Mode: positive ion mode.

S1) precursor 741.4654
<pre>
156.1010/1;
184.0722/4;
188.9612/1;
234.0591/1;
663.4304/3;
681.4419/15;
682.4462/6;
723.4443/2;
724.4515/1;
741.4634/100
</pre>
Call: Precursor loses C2H4O2 to 681.4419. Fragments with one fitting formula: 156.1010 C8H14NO2+. No formula scored well. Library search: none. RT 7.8 min.

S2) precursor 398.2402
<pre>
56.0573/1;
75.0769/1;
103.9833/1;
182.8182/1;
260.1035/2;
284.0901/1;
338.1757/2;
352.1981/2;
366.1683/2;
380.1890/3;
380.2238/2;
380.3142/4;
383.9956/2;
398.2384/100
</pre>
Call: Tentative composition C21H33N3NaO3+. This ion alone may not settle the call. RT 8.3 min.

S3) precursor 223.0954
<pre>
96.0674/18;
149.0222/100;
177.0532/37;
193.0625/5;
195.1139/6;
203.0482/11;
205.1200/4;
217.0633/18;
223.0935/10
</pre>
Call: [M+H]+ of C12H14O4; best candidate, uncertain: Diethyl phthalate, CCOC(=O)c1ccccc1C(=O)OCC. Confidence 0.63. RT 7.8 min.
Structure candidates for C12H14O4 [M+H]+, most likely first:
Diethyl phthalate, CCOC(=O)c1ccccc1C(=O)OCC (0.63)
not listed (0.37)
Fragment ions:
223.0935 = C12H15O4+ precursor
177.0532 = C10H9O3+ (C2H6O lost)
149.0222 = C8H5O3+ (C4H10O lost)

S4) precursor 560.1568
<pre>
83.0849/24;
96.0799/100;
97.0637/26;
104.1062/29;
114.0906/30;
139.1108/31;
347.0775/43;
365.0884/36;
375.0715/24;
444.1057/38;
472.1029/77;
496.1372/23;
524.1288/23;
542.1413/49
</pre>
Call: Fragments with one fitting formula: 139.1108 C9H15O+, 114.0906 C6H12NO+, 104.1062 C5H14NO+, 97.0637 C6H9O+, 96.0799 C6H10N+, 83.0849 C6H11+. Often a marker: 104.1062 (choline); isomers are possible. No formula scored well. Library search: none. RT 8.3 min.

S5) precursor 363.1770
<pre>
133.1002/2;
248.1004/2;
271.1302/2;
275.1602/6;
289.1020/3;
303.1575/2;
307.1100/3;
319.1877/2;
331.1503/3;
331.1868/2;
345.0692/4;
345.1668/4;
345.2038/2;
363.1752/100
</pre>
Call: Precursor loses CH4O to 331.1503. Fragments with one fitting formula: 133.1002 C10H13+. No formula scored well. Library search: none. RT 8.2 min.

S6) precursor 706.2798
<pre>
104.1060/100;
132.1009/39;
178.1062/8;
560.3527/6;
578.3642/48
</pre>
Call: Fragments with one fitting formula: 132.1009 C6H14NO2+, 104.1060 C5H14NO+. Often a marker: 104.1060 (choline); isomers are possible. No formula scored well. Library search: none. RT 8.3 min.

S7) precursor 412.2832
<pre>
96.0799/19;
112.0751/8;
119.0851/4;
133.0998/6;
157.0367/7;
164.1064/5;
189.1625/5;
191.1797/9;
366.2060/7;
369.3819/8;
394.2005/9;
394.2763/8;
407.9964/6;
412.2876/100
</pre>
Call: Fragments with one fitting formula: 133.0998 C10H13+, 119.0851 C9H11+, 112.0751 C6H10NO+, 96.0799 C6H10N+. No formula scored well. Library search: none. RT 8.2 min.

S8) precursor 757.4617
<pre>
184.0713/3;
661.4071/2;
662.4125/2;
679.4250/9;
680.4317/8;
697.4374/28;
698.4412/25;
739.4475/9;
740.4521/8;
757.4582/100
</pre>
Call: Tentative composition C42H65N2O10+. This scan alone may not settle the call. Confidence 0.86. RT 8.0 min.
Fragment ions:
757.4582 = C42H65N2O10+ precursor
739.4475 = C42H63N2O9+ (H2O lost)
697.4374 = C40H61N2O8+ (C2H4O2 lost)
680.4317 = C37H62NO10+ (C5H3N lost)
679.4250 = C40H59N2O7+ (C2H6O3 lost)
661.4071 = C41H57O7+ (CH8N2O3 lost)
184.0713 = C9H12O4+•

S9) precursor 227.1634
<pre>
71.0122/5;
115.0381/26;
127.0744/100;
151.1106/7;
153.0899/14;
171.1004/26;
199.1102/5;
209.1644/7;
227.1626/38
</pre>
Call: Likely formula C13H22O3 ([M+H]+, ion C13H23O3+). Confidence 0.84. RT 8.2 min.
Fragment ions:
227.1626 = C13H23O3+ precursor
171.1004 = C9H15O3+ (C4H8 lost)
153.0899 = C9H13O2+ (C4H10O lost)
151.1106 = C10H15O+ (C3H8O2 lost)
127.0744 = C7H11O2+
115.0381 = C5H7O3+
71.0122 = C3H3O2+

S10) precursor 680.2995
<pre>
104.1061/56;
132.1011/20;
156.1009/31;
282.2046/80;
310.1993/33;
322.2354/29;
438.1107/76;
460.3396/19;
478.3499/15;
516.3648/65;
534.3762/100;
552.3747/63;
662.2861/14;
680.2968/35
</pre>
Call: Precursor loses H2O to 662.2861. Fragments with one fitting formula: 156.1009 C8H14NO2+, 132.1011 C6H14NO2+, 104.1061 C5H14NO+. Often a marker: 104.1061 (choline); isomers are possible. No formula scored well. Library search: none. RT 8.0 min.

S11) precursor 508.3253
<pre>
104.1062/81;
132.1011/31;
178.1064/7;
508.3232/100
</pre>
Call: Likely CCC=CCC=CCC=CCC=CCC=CCC(=O)OCC(O)COC(OCC[N+](C)(C)C)C(=O)[O-] or a close isomer (C28H45NO7, [M+H]+). Confidence 0.71. RT 8.1 min.
Structure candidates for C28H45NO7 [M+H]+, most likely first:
CCC=CCC=CCC=CCC=CCC=CCC(=O)OCC(O)COC(OCC[N+](C)(C)C)C(=O)[O-] (0.71)
not listed (0.29)
Fragment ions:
508.3232 = C28H46NO7+ precursor
178.1064 = C7H16NO4+
132.1011 = C6H14NO2+
104.1062 = C5H14NO+

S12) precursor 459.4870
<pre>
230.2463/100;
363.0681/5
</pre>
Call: Tentative composition C28H63N2O2+. Confidence 0.71. RT 7.9 min.
Fragment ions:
230.2463 = C14H32NO+

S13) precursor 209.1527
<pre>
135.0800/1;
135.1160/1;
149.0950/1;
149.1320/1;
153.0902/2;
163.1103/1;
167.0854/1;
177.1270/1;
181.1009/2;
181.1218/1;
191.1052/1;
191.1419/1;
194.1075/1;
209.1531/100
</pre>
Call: Likely formula C13H20O2 ([M+H]+, ion C13H21O2+). Confidence 0.85. RT 7.8 min.
Fragment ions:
209.1531 = C13H21O2+ precursor
191.1419 = C13H19O+ (H2O lost)
181.1218 = C11H17O2+ (C2H4 lost)
177.1270 = C12H17O+ (CH4O lost)
163.1103 = C11H15O+ (C2H6O lost)
153.0902 = C9H13O2+ (C4H8 lost)
149.1320 = C11H17+ (C2H4O2 lost)
149.0950 = C10H13O+ (C3H8O lost)
135.1160 = C10H15+ (C3H6O2 lost)
135.0800 = C9H11O+ (C4H10O lost)

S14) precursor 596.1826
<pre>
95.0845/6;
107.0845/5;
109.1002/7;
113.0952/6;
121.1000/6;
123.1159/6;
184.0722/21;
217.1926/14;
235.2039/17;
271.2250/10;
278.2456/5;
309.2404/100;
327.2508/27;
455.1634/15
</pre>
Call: Precursor loses C2H8NO4P to 455.1634. Fragments with one fitting formula: 123.1159 C9H15+, 121.1000 C9H13+, 113.0952 C7H13O+, 109.1002 C8H13+, 107.0845 C8H11+, 95.0845 C7H11+. No formula scored well. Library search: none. RT 7.9 min.

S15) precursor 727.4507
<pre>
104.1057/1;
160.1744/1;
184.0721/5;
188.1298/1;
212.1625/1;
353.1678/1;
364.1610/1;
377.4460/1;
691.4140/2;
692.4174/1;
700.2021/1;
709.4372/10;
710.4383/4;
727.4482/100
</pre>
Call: Precursor loses H2O to 709.4372. Fragments with one fitting formula: 104.1057 C5H14NO+. No formula scored well. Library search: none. RT 7.7 min.

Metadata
Source given for the study: environmental samples
MS platform: LTQ Orbitrap Elite
Study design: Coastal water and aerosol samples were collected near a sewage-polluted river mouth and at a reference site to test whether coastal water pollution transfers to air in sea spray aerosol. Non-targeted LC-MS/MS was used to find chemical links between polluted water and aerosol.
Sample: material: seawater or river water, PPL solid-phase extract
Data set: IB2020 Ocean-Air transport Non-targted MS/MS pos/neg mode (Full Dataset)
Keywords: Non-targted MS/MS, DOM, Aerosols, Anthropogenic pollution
